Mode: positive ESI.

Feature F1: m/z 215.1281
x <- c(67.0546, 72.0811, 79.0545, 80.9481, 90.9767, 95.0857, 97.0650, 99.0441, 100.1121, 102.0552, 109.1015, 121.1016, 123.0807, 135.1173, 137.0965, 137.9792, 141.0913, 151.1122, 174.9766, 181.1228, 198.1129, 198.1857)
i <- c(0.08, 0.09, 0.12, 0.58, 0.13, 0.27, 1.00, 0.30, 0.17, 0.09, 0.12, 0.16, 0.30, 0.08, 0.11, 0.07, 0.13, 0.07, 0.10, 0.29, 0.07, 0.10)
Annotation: Ion C11H19O4+, likely [M+H]+ of C11H18O4; structure open. Estimated probability 0.79. Eluted at 3.1 min.
Peak assignments: 151.1122 = C10H15O+ (CH2O2 + H2O lost); 141.0913 = C8H13O2+ (C3H6O2 lost); 137.0965 = C9H13O+ (C2H6O3 lost); 135.1173 = C10H15+ (CH4O4 lost); 123.0807 = C8H11O+ (C3H8O3 lost); 121.1016 = C9H13+ (C2H6O4 lost); 109.1015 = C8H13+; 99.0441 = C5H7O2+; 97.0650 = C6H9O+; 95.0857 = C7H11+; 79.0545 = C6H7+; 67.0546 = C5H7+

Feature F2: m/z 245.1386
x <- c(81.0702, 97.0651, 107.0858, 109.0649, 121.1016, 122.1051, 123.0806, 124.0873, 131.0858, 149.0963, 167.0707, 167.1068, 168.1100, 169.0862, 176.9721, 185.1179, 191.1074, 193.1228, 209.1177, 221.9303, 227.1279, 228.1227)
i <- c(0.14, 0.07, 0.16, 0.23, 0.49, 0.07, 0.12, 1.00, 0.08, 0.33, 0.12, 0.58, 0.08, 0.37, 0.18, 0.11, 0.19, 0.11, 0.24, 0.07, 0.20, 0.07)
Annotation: Ion C12H21O5+, likely [M+H]+ of C12H20O5; structure open. Estimated probability 0.73. Eluted at 3.1 min.
Peak assignments: 227.1279 = C12H19O4+ (H2O lost); 209.1177 = C12H17O3+ (2 H2O lost); 191.1074 = C12H15O2+ (3 H2O lost); 185.1179 = C10H17O3+ (C2H4O2 lost); 169.0862 = C9H13O3+ (C3H8O2 lost); 167.1068 = C10H15O2+ (C2H6O3 lost); 167.0707 = C9H11O3+ (C3H10O2 lost); 149.0963 = C10H13O+ (C2H8O4 lost); 131.0858 = C10H11+; 123.0806 = C8H11O+; 121.1016 = C9H13+; 109.0649 = C7H9O+; 107.0858 = C8H11+; 97.0651 = C6H9O+; 81.0702 = C6H9+

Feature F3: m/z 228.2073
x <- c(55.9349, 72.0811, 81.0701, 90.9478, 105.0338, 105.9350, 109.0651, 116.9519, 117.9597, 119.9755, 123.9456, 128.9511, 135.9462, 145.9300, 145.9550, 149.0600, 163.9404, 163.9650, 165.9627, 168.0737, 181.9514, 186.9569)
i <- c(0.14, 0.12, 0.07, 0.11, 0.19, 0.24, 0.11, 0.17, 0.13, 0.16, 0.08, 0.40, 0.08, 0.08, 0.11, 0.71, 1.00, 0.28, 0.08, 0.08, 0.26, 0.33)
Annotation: Best ion formula, uncertain: C12H26N3O+. A better scan would help confirm this. Much of the strong signal is not assigned to this ion. Eluted at 3.1 min.

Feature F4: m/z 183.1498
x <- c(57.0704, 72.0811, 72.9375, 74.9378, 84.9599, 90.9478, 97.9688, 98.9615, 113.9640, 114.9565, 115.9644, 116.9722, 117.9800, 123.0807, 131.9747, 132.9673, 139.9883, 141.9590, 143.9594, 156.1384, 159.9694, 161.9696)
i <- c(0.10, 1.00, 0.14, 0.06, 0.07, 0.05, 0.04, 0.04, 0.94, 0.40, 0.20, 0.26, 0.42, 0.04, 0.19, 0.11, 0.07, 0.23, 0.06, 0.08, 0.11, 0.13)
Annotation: Ion C10H19N2O+, likely [M+H]+ of C10H18N2O; structure open. Much of the strong signal is not assigned to this ion. Eluted at 3.1 min.

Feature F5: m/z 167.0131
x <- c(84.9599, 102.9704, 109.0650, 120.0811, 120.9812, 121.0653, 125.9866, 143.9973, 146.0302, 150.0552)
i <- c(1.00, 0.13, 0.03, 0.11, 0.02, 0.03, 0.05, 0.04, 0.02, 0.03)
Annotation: Reads as calcium adduct ion (CaC5H7N2O2+). Estimated probability 0.86. Eluted at 3.1 min.

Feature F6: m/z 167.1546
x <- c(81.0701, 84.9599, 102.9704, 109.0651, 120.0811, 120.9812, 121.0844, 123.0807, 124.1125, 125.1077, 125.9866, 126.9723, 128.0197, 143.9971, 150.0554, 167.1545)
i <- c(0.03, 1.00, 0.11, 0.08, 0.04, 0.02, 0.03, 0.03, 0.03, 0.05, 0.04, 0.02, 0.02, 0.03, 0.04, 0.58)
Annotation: Best ion formula, uncertain: C10H19N2+. This spectrum alone may not be enough to confirm it. Much of the strong signal is not assigned to this ion. Eluted at 3.2 min.

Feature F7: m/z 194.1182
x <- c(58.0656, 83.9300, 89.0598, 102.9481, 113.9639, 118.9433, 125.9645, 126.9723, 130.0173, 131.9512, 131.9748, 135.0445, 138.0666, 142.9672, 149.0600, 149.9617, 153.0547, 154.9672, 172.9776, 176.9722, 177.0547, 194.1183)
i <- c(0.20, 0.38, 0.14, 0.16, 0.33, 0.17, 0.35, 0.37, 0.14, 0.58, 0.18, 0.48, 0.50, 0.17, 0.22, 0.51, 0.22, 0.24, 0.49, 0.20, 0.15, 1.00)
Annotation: Best ion formula, uncertain: C11H16NO2+. A better scan would help confirm this. Much of the strong signal is not assigned to this ion. Eluted at 3.2 min.

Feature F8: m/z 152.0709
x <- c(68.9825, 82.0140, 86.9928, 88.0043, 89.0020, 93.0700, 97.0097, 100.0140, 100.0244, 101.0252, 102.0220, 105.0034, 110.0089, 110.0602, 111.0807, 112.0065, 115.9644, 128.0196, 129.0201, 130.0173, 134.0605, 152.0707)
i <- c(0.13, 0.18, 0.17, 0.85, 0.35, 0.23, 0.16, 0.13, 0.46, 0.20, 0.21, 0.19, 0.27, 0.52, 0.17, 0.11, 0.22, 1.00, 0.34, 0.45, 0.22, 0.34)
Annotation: Ion C8H10NO2+, likely [M+H]+ of C8H9NO2; structure open. Much of the strong signal is not assigned to this ion. Eluted at 3.2 min.

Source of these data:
Source: Homo sapiens
MS platform: Q Exactive
Study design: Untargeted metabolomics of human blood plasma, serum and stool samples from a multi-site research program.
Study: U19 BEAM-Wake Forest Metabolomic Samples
